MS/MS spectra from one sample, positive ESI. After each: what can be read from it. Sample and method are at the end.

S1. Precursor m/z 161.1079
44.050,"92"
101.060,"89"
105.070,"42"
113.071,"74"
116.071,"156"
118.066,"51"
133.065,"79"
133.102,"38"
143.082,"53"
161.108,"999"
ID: Likely formula C10H12N2 ([M+H]+, ion C10H13N2+). CE 20.

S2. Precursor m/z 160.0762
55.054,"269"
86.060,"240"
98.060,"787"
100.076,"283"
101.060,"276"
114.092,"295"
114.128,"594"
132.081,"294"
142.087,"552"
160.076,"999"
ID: Likely formula C10H9NO ([M+H]+, ion C10H10NO+). CE 50.

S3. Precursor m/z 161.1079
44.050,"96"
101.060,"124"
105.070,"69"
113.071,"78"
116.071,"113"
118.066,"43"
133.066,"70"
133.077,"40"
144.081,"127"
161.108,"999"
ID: Likely formula C10H12N2 ([M+H]+, ion C10H13N2+). CE 20.

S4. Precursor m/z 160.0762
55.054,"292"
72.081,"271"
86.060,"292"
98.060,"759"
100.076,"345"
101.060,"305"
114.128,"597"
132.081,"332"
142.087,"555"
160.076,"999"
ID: Likely formula C10H9NO ([M+H]+, ion C10H10NO+). CE 50.

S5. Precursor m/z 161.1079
44.050,"65" (C2H6N+)
101.060,"136"
105.070,"51" (C8H9+ loss of C2H4N2)
113.071,"128"
116.071,"95"
133.066,"78"
133.102,"43"
134.097,"131" (C9H12N+ loss of HCN)
144.081,"484" (C10H10N+ loss of NH3)
161.108,"999" (precursor)
ID: Likely formula C10H12N2 ([M+H]+, ion C10H13N2+). CE 20.

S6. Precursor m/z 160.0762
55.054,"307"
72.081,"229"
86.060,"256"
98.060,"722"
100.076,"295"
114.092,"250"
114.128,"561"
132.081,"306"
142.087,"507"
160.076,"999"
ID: Likely formula C10H9NO ([M+H]+, ion C10H10NO+). CE 50.

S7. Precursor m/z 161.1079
44.050,"51" (C2H6N+)
101.060,"134"
105.070,"63" (C8H9+ loss of C2H4N2)
113.071,"108"
116.071,"49"
119.086,"37" (C9H11+ loss of CH2N2)
133.065,"61"
134.097,"285" (C9H12N+ loss of HCN)
144.081,"896" (C10H10N+ loss of NH3)
161.108,"999" (precursor)
ID: Likely formula C10H12N2 ([M+H]+, ion C10H13N2+). CE 20.

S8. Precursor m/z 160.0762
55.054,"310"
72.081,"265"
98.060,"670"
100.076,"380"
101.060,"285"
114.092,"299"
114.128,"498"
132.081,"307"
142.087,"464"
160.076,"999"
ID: The ion is C10H10NO+. CE 50.

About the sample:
Acquired on: Thermo Orbitrap Exploris 480
Preparation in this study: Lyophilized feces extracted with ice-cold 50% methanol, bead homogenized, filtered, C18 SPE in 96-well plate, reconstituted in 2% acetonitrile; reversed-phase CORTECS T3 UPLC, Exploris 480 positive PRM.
Sample: clinical group: ME/CFS patient; extract: 50% methanol, C18 solid phase extraction; material: feces; chromatography: Reversed phase; CORTECS UPLC T3 (50 x 2.1mm, 1.6um); condition: MECFS
Study: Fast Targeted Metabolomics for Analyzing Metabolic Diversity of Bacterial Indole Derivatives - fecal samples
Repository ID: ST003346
